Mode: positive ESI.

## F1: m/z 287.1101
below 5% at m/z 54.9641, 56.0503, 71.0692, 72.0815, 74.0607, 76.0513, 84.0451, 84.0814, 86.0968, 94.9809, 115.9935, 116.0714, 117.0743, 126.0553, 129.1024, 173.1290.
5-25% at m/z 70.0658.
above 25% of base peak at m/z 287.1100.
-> Fragments with one fitting formula: 129.1024 C6H13N2O+, 126.0553 C6H8NO2+, 86.0968 C5H12N+, 84.0814 C5H10N+, 84.0451 C4H6NO+, 74.0607 C3H8NO+, 70.0658 C4H8N+. Commonly read as 86.0968 (leucine or isoleucine immonium), 84.0814 (lysine or pipecolate immonium), 70.0658 (proline immonium), though other structures fit. No formula scored well. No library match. Collision energy 27.5.

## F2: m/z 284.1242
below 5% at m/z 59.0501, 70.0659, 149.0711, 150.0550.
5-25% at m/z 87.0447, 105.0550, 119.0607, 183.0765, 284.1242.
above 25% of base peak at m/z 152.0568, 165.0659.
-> Ion formula probably C12H18N3O5+. This spectrum alone may not be enough to confirm it. Collision energy 27.5.

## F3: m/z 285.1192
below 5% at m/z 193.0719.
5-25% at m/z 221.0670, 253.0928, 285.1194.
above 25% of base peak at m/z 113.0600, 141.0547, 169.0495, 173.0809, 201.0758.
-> Ion formula probably C11H17N4O5+. Estimated probability 0.63. Collision energy 27.5.
Peaks: 285.1194: precursor; 253.0928: C10H13N4O4+ (CH4O lost); 221.0670: C9H9N4O3+ (C2H8O2 lost); 201.0758: C9H13O5+ (C2H4N4 lost); 193.0719: C8H9N4O2+ (C3H8O3 lost); 173.0809: C8H13O4+; 169.0495: C8H9O4+; 141.0547: C7H9O3+; 113.0600: C6H9O2+

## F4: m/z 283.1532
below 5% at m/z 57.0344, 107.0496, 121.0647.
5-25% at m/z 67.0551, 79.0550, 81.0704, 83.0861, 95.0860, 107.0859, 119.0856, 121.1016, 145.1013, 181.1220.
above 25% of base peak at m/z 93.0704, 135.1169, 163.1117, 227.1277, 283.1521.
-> Neutral losses: C6H10O5 to 121.1016. Fragments with one fitting formula: 163.1117 C11H15O+, 145.1013 C11H13+, 135.1169 C10H15+, 121.1016 C9H13+, 121.0647 C8H9O+, 119.0856 C9H11+, 107.0859 C8H11+, 107.0496 C7H7O+, 95.0860 C7H11+, 93.0704 C7H9+, 83.0861 C6H11+, 81.0704 C6H9+. Ranked ion formulas (unconfirmed): C15H23O5+ 0.41. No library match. Collision energy 27.5.

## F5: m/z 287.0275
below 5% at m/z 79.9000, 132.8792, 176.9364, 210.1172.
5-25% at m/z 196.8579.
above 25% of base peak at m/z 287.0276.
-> Reads as inorganic or metal-containing ion. Estimated probability 0.65. Collision energy 27.5.

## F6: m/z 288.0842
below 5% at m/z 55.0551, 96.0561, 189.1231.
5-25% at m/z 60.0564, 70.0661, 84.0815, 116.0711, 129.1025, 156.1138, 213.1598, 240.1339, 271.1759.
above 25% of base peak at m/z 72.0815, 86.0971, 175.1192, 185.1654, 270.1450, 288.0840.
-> Fragments with one fitting formula: 129.1025 C6H13N2O+, 116.0711 C5H10NO2+, 86.0971 C5H12N+, 84.0815 C5H10N+. Commonly read as 86.0971 (leucine or isoleucine immonium), 84.0815 (lysine or pipecolate immonium), though other structures fit. No formula scored well. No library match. Collision energy 27.5.

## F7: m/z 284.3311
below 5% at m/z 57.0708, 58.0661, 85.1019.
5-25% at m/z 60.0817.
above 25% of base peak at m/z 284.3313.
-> Tentatively cetrimonium, CCCCCCCCCCCCCCCC[N+](C)(C)C or a related isomer (C19H42N, [M]+). This spectrum alone may not be enough to confirm it. Estimated probability 0.50. Collision energy 27.5.
Peaks: 284.3313: precursor; 85.1019: C6H13+; 60.0817: C3H10N+; 58.0661: C3H8N+; 57.0708: C4H9+
Structure candidates for C19H42N [M]+, most likely first: cetrimonium, CCCCCCCCCCCCCCCC[N+](C)(C)C (0.50); other (0.50)

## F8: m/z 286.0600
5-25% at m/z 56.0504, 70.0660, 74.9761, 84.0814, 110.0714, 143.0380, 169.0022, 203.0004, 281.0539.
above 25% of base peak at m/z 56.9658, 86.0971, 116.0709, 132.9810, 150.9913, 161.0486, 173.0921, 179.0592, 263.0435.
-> Fragments with one fitting formula: 116.0709 C5H10NO2+, 110.0714 C5H8N3+, 86.0971 C5H12N+, 84.0814 C5H10N+. Commonly read as 86.0971 (leucine or isoleucine immonium), though other structures fit. No formula scored well. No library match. Collision energy 27.5.

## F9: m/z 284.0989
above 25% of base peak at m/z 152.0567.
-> Tentatively Guanosine, Nc1nc2c(ncn2C2OC(CO)C(O)C2O)c(=O)[nH]1 or a related isomer (C10H13N5O5, [M+H]+). Estimated probability 0.52. Collision energy 27.5.
Peaks: 152.0567: C5H6N5O+
Structure candidates for C10H13N5O5 [M+H]+, most likely first: Guanosine, Nc1nc2c(ncn2C2OC(CO)C(O)C2O)c(=O)[nH]1 (0.09); Nc1[nH]c(=O)nc2c1ncn2C1(O)C(O)COC1CO (0.04); other (0.87)

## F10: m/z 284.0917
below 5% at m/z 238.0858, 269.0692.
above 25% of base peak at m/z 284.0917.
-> Likely formula C16H13NO4 ([M+H]+, ion C16H14NO4+). Estimated probability 0.83. Collision energy 27.5.
Peaks: 284.0917: precursor; 269.0692: C15H11NO4+•; 238.0858: C15H12NO2+ (CH2O2 lost)

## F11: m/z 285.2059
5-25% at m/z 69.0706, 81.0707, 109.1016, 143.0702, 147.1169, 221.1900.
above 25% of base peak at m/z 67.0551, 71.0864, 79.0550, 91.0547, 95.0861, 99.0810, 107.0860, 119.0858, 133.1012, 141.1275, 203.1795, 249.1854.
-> Likely formula C16H28O4 ([M+H]+, ion C16H29O4+). Estimated probability 0.80. Collision energy 27.5.
Peaks: 249.1854: C16H25O2+ (2 H2O lost); 221.1900: C15H25O+ (CH2O2 + H2O lost); 203.1795: C15H23+ (CH6O4 lost); 147.1169: C11H15+; 143.0702: C7H11O3+; 141.1275: C9H17O+; 133.1012: C10H13+; 119.0858: C9H11+; 109.1016: C8H13+; 107.0860: C8H11+; 99.0810: C6H11O+; 95.0861: C7H11+; 91.0547: C7H7+; 81.0707: C6H9+; 79.0550: C6H7+; 71.0864: C5H11+; 69.0706: C5H9+; 67.0551: C5H7+

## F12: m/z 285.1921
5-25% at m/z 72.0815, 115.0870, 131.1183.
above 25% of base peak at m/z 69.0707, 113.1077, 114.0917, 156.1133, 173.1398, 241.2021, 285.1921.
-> Neutral losses: CO2 to 241.2021. Ranked ion formulas (unconfirmed): C13H25N4O3+ 0.79. If right, neutral C13H24N4O3, [M+H]+. Under C13H25N4O3+: peaks explained: 241.2021 C12H25N4O+, 173.1398 C7H17N4O+, 156.1133 C7H14N3O+, 131.1183 C6H15N2O+, 115.0870 C5H11N2O+, 114.0917 C6H12NO+, 113.1077 C6H13N2+, 72.0815 C4H10N+, 69.0707 C5H9+. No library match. Collision energy 27.5.

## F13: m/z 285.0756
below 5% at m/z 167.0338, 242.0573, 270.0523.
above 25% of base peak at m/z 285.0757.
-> Tentatively Genkwanin, COc1cc(O)c2c(=O)cc(-c3ccc(O)cc3)oc2c1 or a related isomer (C16H12O5, [M+H]+). Likely class: Flavonoids. Estimated probability 0.64. Collision energy 27.5.
Peaks: 285.0757: precursor; 270.0523: C15H10O5+•; 242.0573: C14H10O4+•; 167.0338: C8H7O4+
Structure candidates for C16H12O5 [M+H]+, most likely first: Genkwanin, COc1cc(O)c2c(=O)cc(-c3ccc(O)cc3)oc2c1 (0.37); 5-hydroxy-2-(3-hydroxyphenyl)-7-methoxychromen-4-one, COc1cc(O)c2c(=O)cc(-c3cccc(O)c3)oc2c1 (0.07); Glycitein, COc1cc2c(=O)c(-c3ccc(O)cc3)coc2cc1O (0.06); other (0.50)

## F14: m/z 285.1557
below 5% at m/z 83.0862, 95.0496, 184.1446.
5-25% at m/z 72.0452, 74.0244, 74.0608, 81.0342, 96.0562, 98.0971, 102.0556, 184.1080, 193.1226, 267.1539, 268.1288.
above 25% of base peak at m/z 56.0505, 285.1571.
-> Ion formula probably C12H21N4O4+. Estimated probability 0.59. Collision energy 27.5.
Peaks: 285.1571: precursor; 268.1288: C12H18N3O4+ (NH3 lost); 184.1446: C9H18N3O+; 184.1080: C8H14N3O2+; 102.0556: C4H8NO2+; 98.0971: C6H12N+; 96.0562: C4H6N3+; 95.0496: C6H7O+; 83.0862: C6H11+; 81.0342: C5H5O+; 74.0608: C3H8NO+; 74.0244: C2H4NO2+; 72.0452: C3H6NO+; 56.0505: C3H6N+

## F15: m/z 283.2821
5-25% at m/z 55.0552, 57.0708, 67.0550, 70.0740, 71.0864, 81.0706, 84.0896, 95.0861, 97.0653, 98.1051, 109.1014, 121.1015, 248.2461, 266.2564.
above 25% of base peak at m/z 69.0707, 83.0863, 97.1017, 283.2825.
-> Neutral losses: NH3 to 266.2564, H2O + NH3 to 248.2461. Fragments with one fitting formula: 81.0706 C6H9+. No formula scored well. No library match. Collision energy 27.5.

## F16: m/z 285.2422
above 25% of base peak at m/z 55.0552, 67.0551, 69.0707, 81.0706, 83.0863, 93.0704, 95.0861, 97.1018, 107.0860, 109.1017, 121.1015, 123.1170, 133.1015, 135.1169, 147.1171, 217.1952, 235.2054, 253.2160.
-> Ion formula C17H33O3+; adduct and structure open. Likely class: Fatty Acyls. Estimated probability 1.00. Collision energy 27.5.
Peaks: 253.2160: C16H29O2+ (CH4O lost); 235.2054: C16H27O+ (CH6O2 lost); 217.1952: C16H25+ (CH8O3 lost); 147.1171: C11H15+; 135.1169: C10H15+; 133.1015: C10H13+; 123.1170: C9H15+; 121.1015: C9H13+; 109.1017: C8H13+; 107.0860: C8H11+; 97.1018: C7H13+; 95.0861: C7H11+; 93.0704: C7H9+; 83.0863: C6H11+; 81.0706: C6H9+; 69.0707: C5H9+; 67.0551: C5H7+; 55.0552: C4H7+

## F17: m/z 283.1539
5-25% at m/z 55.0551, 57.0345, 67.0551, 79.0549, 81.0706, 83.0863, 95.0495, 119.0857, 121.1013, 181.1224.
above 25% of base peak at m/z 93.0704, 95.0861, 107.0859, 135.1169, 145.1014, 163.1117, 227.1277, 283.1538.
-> Likely formula C15H22O5 ([M+H]+, ion C15H23O5+). Estimated probability 0.81. Collision energy 27.5.
Peaks: 283.1538: precursor; 227.1277: C12H19O4+ (C3H4O lost); 181.1224: C11H17O2+; 163.1117: C11H15O+; 145.1014: C11H13+; 135.1169: C10H15+; 121.1013: C9H13+; 119.0857: C9H11+; 107.0859: C8H11+; 95.0861: C7H11+; 95.0495: C6H7O+; 93.0704: C7H9+; 83.0863: C6H11+; 81.0706: C6H9+; 79.0549: C6H7+; 67.0551: C5H7+; 57.0345: C3H5O+; 55.0551: C4H7+

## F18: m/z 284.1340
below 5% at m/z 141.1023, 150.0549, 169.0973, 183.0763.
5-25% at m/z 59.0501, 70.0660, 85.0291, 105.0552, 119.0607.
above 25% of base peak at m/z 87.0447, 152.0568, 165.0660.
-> Fragments with one fitting formula: 119.0607 C7H7N2+, 105.0552 C4H9O3+, 87.0447 C4H7O2+, 85.0291 C4H5O2+. No formula scored well. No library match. Collision energy 27.5.

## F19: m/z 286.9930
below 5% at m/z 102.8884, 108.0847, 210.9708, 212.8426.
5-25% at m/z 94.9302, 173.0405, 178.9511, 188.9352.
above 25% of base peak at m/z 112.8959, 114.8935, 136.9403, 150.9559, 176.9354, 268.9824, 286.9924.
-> Reads as inorganic or metal-containing ion. Estimated probability 0.80. Collision energy 27.5.

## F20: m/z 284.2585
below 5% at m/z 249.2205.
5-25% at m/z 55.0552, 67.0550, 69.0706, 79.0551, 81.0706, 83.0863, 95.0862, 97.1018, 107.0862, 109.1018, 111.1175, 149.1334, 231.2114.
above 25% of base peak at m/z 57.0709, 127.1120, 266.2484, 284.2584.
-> Ion formula probably C17H34NO2+. Estimated probability 0.82. Collision energy 27.5.
Peaks: 284.2584: precursor; 266.2484: C17H32NO+ (H2O lost); 231.2114: C17H27+ (2 H2O + NH3 lost); 149.1334: C11H17+; 127.1120: C8H15O+; 111.1175: C8H15+; 109.1018: C8H13+; 107.0862: C8H11+; 97.1018: C7H13+; 95.0862: C7H11+; 83.0863: C6H11+; 81.0706: C6H9+; 79.0551: C6H7+; 69.0706: C5H9+; 67.0550: C5H7+; 57.0709: C4H9+; 55.0552: C4H7+

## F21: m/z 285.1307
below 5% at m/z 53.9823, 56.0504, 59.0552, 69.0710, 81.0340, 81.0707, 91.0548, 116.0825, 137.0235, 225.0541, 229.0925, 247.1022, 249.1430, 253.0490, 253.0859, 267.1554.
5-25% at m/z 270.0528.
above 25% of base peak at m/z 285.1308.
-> Fragments with one fitting formula: 116.0825 C4H10N3O+, 91.0548 C7H7+, 81.0340 C5H5O+. No formula scored well. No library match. Collision energy 27.5.

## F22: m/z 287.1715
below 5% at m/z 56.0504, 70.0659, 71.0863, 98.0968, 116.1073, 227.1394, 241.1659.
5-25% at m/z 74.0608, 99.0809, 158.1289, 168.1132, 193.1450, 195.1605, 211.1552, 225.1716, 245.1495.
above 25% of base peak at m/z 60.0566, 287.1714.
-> Likely formula C12H22N4O4 ([M+H]+, ion C12H23N4O4+). Likely class: Carboxylic acids and derivatives. Estimated probability 0.84. Collision energy 27.5.
Peaks: 287.1714: precursor; 245.1495: C11H21N2O4+ (CH2N2 lost); 241.1659: C11H21N4O2+ (CH2O2 lost); 227.1394: C11H19N2O3+ (CH4N2O lost); 225.1716: C11H21N4O+ (CH2O3 lost); 211.1552: C10H19N4O+ (C2H4O3 lost); 195.1605: C10H19N4+ (C2H4O4 lost); 193.1450: C10H17N4+ (C2H6O4 lost); 168.1132: C8H14N3O+; 158.1289: C7H16N3O+; 116.1073: C6H14NO+; 99.0809: C6H11O+; 98.0968: C6H12N+; 74.0608: C3H8NO+; 71.0863: C5H11+; 70.0659: C4H8N+; 56.0504: C3H6N+

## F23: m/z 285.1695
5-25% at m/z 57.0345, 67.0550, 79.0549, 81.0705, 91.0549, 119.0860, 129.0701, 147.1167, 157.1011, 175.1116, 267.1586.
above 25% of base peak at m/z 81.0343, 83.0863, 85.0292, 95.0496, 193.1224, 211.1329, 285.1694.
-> Likely formula C15H24O5 ([M+H]+, ion C15H25O5+). Estimated probability 0.73. Collision energy 27.5.
Peaks: 285.1694: precursor; 267.1586: C15H23O4+ (H2O lost); 211.1329: C12H19O3+ (C3H6O2 lost); 193.1224: C12H17O2+ (C3H8O3 lost); 175.1116: C12H15O+; 157.1011: C12H13+; 147.1167: C11H15+; 129.0701: C10H9+; 119.0860: C9H11+; 95.0496: C6H7O+; 91.0549: C7H7+; 85.0292: C4H5O2+; 83.0863: C6H11+; 81.0705: C6H9+; 81.0343: C5H5O+; 79.0549: C6H7+; 67.0550: C5H7+; 57.0345: C3H5O+
Structure candidates for C15H24O5 [M+H]+, most likely first: O=C(CCCCCCCc1ccco1)OCC(O)CO (in silico) (0.11); CCC=CCC1C(=O)CCC1CC(=O)OCC(O)CO (0.10); other (0.79)

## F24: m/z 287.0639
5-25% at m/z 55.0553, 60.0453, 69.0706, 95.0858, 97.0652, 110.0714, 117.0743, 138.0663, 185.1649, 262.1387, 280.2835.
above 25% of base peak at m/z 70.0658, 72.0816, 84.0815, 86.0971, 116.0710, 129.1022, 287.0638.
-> Fragments with one fitting formula: 138.0663 C6H8N3O+, 129.1022 C6H13N2O+, 116.0710 C5H10NO2+, 110.0714 C5H8N3+, 97.0652 C6H9O+, 86.0971 C5H12N+, 84.0815 C5H10N+, 70.0658 C4H8N+. Commonly read as 86.0971 (leucine or isoleucine immonium), 84.0815 (lysine or pipecolate immonium), 70.0658 (proline immonium), though other structures fit. No formula scored well. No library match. Collision energy 27.5.

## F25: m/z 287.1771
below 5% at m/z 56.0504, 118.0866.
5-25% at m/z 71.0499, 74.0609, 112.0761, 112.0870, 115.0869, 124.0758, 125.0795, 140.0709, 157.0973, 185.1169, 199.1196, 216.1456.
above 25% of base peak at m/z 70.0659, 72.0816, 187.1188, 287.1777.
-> Fragments with one fitting formula: 157.0973 C7H13N2O2+, 140.0709 C7H10NO2+, 124.0758 C7H10NO+, 115.0869 C5H11N2O+, 112.0761 C6H10NO+. No formula scored well. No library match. Collision energy 27.5.

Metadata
Organism listed for the study: Astragalus membranaceus
MS platform: Q Exactive
Project: Reference metabolome of Astragalus membranaceus, several tissues, redundant spectra removed
